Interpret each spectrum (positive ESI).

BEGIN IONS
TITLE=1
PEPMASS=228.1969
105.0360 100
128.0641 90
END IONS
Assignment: Ion formula C13H26NO2+; adduct and structure open. This scan alone may not settle the call. Much of the strong signal is not assigned to this ion. It comes off at 34 s. CE 20.

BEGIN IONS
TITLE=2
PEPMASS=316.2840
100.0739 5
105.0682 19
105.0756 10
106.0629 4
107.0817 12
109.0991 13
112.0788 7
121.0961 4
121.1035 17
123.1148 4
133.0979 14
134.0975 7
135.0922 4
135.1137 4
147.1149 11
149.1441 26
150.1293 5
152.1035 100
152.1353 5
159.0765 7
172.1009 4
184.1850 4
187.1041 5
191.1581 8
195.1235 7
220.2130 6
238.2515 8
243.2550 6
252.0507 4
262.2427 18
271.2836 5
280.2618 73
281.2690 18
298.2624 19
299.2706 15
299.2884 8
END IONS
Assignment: Ion formula probably C18H38NO3+. This scan alone may not settle the call. Much of the strong signal is not assigned to this ion. It comes off at 77 s. CE 20.

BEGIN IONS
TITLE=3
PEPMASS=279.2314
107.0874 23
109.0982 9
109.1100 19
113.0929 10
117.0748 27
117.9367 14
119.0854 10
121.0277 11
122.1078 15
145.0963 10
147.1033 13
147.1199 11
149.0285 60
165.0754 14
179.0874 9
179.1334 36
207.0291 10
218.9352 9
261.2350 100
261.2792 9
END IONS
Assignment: Ion formula probably C18H31O2+. This ion alone may not settle the call. Much of the strong signal is not assigned to this ion. It comes off at 106 s. CE 20.

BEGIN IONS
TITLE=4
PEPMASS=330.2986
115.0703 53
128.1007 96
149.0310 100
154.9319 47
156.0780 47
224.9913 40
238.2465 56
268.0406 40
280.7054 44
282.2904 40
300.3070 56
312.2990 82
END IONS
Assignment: Ion formula probably C19H40NO3+. This scan alone may not settle the call. Much of the strong signal is not assigned to this ion. It comes off at 116 s. CE 20.

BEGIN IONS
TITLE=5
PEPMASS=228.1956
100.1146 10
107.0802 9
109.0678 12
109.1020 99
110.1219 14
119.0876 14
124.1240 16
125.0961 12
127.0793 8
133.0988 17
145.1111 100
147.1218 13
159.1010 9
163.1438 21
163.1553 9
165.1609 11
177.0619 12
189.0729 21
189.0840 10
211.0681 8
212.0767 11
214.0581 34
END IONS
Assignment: Ion formula probably C13H26NO2+. It comes off at 29 s. CE 20.

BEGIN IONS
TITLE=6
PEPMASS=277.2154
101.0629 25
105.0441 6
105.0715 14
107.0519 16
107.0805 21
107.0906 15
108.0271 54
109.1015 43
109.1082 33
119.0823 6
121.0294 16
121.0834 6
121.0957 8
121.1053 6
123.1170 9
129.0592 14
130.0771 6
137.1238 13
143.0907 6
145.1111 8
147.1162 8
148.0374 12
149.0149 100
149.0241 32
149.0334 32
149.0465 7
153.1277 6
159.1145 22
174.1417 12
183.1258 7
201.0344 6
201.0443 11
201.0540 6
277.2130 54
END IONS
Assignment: Small ions: 123.1170 C9H15+, 109.1015 C8H13+. It comes off at 89 s. CE 20.

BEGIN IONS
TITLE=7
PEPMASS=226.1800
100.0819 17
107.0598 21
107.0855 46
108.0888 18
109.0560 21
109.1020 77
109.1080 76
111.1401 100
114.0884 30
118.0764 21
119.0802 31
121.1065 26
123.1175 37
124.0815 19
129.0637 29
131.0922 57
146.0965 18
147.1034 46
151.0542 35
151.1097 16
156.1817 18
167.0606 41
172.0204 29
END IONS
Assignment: Ion formula probably C13H24NO2+. Much of the strong signal is not assigned to this ion. It comes off at 25 s. CE 20.

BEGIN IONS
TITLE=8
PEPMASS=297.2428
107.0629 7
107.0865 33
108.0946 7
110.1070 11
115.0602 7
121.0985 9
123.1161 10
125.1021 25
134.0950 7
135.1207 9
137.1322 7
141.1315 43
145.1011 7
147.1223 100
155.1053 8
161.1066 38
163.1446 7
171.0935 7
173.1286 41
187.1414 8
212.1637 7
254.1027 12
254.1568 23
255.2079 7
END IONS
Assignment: Ion formula probably C18H33O3+. This scan alone may not settle the call. Much of the strong signal is not assigned to this ion. It comes off at 107 s. CE 20.

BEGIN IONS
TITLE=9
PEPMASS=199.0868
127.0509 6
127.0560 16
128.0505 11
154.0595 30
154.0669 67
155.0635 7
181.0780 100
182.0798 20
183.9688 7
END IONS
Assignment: Ion formula probably C12H11N2O+. This scan alone may not settle the call. Much of the strong signal is not assigned to this ion. It comes off at 17 s. CE 20.

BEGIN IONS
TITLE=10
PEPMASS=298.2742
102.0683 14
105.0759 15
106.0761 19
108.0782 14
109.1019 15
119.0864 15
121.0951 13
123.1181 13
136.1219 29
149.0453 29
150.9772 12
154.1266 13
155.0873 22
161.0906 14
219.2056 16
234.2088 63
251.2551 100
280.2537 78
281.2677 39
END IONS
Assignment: Ion formula C18H36NO2+; adduct and structure open. This scan alone may not settle the call. Much of the strong signal is not assigned to this ion. It comes off at 82 s. CE 20.

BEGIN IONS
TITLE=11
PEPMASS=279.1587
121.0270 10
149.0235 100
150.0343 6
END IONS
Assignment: C16H23O4+; most likely C16H22O4 as [M+H]+. No structure assigned. Likely class: Benzene and substituted derivatives. It comes off at 80 s. CE 20.
Peaks:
  149.0235 = C8H5O3+ (C8H18O lost)
Candidates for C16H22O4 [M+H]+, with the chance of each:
  Dibutyl phthalate, CCCCOC(=O)c1ccccc1C(=O)OCCCC (0.33)
  Diisobutyl phthalate, CC(C)COC(=O)c1ccccc1C(=O)OCC(C)C (0.09)
  Octyl hydrogen phthalate, CCCCCCCCOC(=O)c1ccccc1C(=O)O (0.04)
  not listed (0.54)

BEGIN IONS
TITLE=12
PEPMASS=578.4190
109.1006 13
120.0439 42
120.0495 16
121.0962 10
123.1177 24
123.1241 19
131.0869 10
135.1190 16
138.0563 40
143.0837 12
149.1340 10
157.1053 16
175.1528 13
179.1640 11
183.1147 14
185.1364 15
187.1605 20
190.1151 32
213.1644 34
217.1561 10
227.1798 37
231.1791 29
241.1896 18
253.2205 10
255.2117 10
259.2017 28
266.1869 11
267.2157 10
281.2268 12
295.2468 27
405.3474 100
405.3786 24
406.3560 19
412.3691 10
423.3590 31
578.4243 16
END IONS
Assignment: Small ions: 123.1177 C9H15+, 121.0962 C4H13N2O2+. It comes off at 96 s. CE 20.

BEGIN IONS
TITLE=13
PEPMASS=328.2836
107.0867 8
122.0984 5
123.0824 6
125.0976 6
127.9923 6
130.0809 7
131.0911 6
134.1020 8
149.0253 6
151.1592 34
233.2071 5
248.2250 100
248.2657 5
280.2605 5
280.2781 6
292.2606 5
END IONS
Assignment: Ion formula probably C19H38NO3+. Much of the strong signal is not assigned to this ion. It comes off at 101 s. CE 20.

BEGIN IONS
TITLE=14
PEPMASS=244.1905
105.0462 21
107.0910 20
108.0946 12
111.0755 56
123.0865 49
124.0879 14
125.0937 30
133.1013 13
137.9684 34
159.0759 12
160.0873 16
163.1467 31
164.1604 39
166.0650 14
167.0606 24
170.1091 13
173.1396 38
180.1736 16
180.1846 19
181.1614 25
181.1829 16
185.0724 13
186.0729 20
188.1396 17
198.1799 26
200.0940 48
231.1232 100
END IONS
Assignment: Ion formula probably C13H26NO3+. Much of the strong signal is not assigned to this ion. It comes off at 24 s. CE 20.

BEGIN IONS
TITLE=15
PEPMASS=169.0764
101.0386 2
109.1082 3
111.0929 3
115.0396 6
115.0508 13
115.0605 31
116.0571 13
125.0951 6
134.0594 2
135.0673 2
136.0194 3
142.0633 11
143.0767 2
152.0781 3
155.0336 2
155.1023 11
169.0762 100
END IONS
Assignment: Ion formula probably C11H9N2+. This spectrum alone may not be enough to confirm it. It comes off at 17 s. CE 20.

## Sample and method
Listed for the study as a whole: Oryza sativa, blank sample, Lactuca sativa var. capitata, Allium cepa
Mass spectrometer: Waters Xevo G2 Q-Tof
This injection: tissue: seed; organism: Cucurbita maxima
Study: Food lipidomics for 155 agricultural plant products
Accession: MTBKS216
